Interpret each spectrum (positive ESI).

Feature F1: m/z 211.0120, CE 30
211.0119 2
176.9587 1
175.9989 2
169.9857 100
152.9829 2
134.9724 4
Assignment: Reads as inorganic or metal-containing ion. Estimated probability 0.80. Elutes at 614 s.

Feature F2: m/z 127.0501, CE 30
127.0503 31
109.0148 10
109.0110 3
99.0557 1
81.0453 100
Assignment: Tentatively 4-imidazoleacetic acid, O=C(O)Cc1cnc[nH]1 (C5H6N2O2, [M+H]+). Estimated probability 0.56. Elutes at 613 s.
Fragment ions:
  127.0503 precursor
  81.0453 C4H5N2+
Structure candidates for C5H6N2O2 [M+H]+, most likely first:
  4-imidazoleacetic acid, O=C(O)Cc1cnc[nH]1: 56%
  none of these: 44%

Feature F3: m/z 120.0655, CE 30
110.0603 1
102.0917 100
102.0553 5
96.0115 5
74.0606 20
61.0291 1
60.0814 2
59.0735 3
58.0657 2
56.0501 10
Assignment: Likely threonine, CC(O)C(N)C(=O)O (C4H9NO3, [M+H]+). The spectrum may be mixed. Elutes at 617 s.

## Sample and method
Source: Mus musculus
MS platform: Thermo Q Exactive HF-X Orbitrap
Genotype: wild type
Method: HILIC positive mode
Extract: acetonitrile/methanol/water 4/4/2
Treatment: fed (control)
Material: Liver
Run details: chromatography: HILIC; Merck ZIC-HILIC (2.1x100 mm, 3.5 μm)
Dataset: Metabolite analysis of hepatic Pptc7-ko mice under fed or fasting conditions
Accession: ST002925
